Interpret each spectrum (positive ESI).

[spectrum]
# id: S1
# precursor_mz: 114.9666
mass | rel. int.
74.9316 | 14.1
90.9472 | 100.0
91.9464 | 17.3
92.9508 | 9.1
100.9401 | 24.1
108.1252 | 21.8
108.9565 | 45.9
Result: Likely inorganic or metal-containing ion. (p = 0.80). RT 11.9 min.

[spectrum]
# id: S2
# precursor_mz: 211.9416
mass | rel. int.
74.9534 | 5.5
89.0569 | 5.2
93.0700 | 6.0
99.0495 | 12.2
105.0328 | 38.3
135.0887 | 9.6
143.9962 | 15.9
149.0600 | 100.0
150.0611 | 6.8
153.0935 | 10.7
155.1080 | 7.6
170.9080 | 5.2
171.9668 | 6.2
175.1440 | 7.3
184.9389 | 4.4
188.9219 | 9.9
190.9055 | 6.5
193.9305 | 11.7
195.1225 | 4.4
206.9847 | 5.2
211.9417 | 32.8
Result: Neutral losses: H2O to 193.9305. RT 12.1 min.

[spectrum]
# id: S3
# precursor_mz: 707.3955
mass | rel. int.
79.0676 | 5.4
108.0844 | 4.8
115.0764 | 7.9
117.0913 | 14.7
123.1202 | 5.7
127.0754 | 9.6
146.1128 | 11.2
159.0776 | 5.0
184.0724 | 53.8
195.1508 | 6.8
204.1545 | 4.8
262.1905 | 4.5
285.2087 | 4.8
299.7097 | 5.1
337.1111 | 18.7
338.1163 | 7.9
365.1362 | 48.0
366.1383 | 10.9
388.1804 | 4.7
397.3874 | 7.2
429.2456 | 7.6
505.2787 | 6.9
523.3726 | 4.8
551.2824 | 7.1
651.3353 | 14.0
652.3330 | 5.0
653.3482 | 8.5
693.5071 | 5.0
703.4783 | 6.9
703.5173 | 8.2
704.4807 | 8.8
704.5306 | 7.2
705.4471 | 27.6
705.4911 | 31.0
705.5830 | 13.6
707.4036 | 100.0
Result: Neutral losses: C4H8 to 651.3353. Fragments with one fitting formula: 127.0754 C7H11O2+, 117.0913 C6H13O2+. RT 8.3 min.

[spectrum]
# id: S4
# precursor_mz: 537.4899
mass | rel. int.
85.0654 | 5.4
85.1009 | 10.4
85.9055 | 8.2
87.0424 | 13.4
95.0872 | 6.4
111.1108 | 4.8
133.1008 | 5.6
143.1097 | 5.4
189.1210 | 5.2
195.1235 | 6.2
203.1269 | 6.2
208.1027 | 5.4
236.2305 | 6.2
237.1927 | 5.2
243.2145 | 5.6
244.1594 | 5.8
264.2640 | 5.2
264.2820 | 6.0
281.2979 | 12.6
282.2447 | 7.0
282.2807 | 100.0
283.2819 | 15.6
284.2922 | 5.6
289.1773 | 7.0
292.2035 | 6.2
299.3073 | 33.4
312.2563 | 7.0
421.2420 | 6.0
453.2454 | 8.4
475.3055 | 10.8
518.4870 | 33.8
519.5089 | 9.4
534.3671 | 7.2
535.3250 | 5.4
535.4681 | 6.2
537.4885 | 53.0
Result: Fragments with one fitting formula: 133.1008 C10H13+, 85.1009 C6H13+, 85.0654 C5H9O+. RT 9.4 min.

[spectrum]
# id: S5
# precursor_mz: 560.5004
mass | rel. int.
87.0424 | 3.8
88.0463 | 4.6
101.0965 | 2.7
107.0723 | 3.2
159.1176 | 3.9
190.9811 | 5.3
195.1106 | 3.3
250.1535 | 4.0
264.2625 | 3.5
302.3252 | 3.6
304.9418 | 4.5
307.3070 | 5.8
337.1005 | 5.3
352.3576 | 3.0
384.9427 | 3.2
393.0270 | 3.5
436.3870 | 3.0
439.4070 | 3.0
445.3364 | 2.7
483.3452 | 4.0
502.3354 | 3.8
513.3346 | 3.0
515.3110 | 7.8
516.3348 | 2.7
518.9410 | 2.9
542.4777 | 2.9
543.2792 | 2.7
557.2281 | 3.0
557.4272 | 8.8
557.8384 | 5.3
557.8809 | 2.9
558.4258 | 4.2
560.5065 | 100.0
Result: Best ion formula, uncertain: C36H66NO3+. This scan alone may not settle the call. RT 9.9 min.

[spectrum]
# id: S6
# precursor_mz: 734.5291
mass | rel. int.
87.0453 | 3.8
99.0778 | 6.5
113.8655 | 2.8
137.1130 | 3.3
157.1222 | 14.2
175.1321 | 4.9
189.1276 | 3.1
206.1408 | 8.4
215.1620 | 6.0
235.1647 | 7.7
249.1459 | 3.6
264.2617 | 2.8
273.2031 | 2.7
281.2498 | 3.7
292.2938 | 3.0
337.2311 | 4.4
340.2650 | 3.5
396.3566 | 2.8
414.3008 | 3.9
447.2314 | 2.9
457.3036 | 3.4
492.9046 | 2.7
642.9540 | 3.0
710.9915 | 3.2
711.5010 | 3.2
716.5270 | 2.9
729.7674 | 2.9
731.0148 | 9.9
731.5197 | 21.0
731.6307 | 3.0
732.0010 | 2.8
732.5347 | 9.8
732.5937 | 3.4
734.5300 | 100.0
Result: The ion is C44H73NNaO6+. Another ion of the same compound would help confirm this. RT 9.1 min.

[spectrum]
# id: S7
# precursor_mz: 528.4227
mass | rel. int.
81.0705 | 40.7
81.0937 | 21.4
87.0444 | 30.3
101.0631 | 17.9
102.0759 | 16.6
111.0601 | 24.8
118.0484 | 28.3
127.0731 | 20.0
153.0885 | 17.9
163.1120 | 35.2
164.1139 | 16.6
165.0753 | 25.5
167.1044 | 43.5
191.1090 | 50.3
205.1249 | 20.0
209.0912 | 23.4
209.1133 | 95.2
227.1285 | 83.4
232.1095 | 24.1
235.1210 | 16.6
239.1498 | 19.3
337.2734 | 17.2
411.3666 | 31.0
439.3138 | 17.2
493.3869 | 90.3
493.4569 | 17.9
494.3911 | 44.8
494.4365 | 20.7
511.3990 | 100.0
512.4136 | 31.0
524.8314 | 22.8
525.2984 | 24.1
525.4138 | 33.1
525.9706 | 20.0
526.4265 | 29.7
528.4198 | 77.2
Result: Neutral losses: H2S to 494.4365, H2O + NH3 to 493.3869. Fragments with one fitting formula: 163.1120 C11H15O+, 87.0444 C4H7O2+, 81.0705 C6H9+. RT 8.5 min.

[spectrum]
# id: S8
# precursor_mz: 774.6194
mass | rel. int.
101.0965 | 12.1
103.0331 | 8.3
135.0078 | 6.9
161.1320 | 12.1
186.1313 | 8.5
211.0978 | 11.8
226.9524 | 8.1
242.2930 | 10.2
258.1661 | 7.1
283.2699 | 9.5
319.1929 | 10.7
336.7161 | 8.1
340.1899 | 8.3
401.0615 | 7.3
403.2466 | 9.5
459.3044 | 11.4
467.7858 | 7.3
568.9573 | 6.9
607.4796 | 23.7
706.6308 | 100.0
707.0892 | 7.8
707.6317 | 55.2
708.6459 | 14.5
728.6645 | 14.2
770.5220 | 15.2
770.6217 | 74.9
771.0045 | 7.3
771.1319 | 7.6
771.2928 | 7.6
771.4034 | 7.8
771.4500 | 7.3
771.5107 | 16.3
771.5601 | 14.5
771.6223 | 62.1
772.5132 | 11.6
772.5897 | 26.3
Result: Fragments with one fitting formula: 161.1320 C12H17+, 101.0965 C6H13O+. RT 10.7 min.

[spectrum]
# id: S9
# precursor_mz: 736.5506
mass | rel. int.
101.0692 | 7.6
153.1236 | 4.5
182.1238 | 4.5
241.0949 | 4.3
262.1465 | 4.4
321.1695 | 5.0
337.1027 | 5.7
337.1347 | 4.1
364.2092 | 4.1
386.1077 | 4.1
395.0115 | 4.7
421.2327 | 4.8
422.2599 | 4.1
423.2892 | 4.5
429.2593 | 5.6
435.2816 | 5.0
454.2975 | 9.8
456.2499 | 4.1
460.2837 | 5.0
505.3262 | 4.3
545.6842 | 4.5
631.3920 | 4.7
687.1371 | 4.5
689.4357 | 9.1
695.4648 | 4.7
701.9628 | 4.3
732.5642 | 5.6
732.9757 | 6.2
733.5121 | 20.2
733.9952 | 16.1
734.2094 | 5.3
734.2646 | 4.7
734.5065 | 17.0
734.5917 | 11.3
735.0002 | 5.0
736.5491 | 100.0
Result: Best ion formula, uncertain: C44H75NNaO6+. Another ion of the same compound would help confirm this. RT 9.8 min.

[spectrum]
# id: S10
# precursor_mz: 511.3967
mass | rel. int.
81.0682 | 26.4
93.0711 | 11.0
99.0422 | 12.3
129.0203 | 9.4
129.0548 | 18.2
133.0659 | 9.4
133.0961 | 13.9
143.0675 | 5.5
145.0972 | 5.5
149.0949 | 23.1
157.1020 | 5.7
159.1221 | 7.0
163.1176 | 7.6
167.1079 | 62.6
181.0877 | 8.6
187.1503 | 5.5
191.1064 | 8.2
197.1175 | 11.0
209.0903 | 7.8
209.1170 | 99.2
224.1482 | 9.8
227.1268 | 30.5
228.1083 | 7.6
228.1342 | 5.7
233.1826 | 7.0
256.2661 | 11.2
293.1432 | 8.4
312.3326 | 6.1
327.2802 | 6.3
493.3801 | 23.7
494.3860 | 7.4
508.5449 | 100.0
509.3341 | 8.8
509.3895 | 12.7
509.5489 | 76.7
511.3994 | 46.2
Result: Fragments with one fitting formula: 145.0972 C6H13N2O2+, 129.0548 C6H9O3+. RT 8.5 min.

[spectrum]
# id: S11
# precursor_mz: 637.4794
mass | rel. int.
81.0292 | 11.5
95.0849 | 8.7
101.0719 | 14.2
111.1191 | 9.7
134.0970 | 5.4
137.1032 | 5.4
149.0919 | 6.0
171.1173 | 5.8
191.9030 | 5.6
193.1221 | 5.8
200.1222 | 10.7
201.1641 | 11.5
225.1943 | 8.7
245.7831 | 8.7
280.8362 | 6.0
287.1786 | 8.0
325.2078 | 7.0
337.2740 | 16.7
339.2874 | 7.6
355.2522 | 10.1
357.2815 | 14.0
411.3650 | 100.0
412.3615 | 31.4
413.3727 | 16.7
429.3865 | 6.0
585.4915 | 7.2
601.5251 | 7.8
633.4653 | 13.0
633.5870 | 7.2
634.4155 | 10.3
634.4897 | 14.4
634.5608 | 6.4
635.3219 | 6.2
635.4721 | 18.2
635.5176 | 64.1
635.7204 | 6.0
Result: Fragments with one fitting formula: 171.1173 C13H15+, 149.0919 C5H13N2O3+, 134.0970 C9H12N+, 95.0849 C7H11+. RT 9.4 min.

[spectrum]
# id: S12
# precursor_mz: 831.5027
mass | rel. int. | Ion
198.1197 | 3.6 | 
203.1269 | 4.0 | 
233.1162 | 51.0 | C14H17O3+
234.1223 | 3.8 | 
234.1754 | 3.7 | 
235.1276 | 4.1 | 
247.1234 | 4.1 | 
267.1628 | 3.4 | 
295.2278 | 3.6 | 
337.1030 | 43.4 | C18H18NaO5+
337.2435 | 3.8 | 
338.1028 | 5.2 | 
456.2986 | 3.6 | 
494.4259 | 3.6 | 
517.3843 | 100.0 | C30H54NaO5+
518.3304 | 7.5 | 
518.3868 | 35.2 | 
519.3942 | 10.8 | 
520.3775 | 5.2 | 
618.4231 | 3.6 | 
634.5744 | 3.4 | 
635.5767 | 7.8 | 
661.4868 | 4.8 | 
674.4600 | 3.9 | 
770.8684 | 3.6 | 
784.5035 | 3.7 | 
827.5702 | 10.6 | 
827.6280 | 8.4 | 
827.8850 | 3.4 | 
828.5594 | 9.7 | 
828.6194 | 15.6 | 
828.7010 | 3.9 | 
829.0617 | 7.4 | 
829.5110 | 6.7 | 
829.5672 | 17.4 | 
829.6393 | 32.5 | 
Result: Best ion formula, uncertain: C48H72NaO10+. (p = 0.57). RT 8.8 min.

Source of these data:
Species: Homo sapiens
MS platform: maXis
Sample: material: feces
Study: Danone fermentation study
Tags: fecal, fermentation, fermented foods
MassIVE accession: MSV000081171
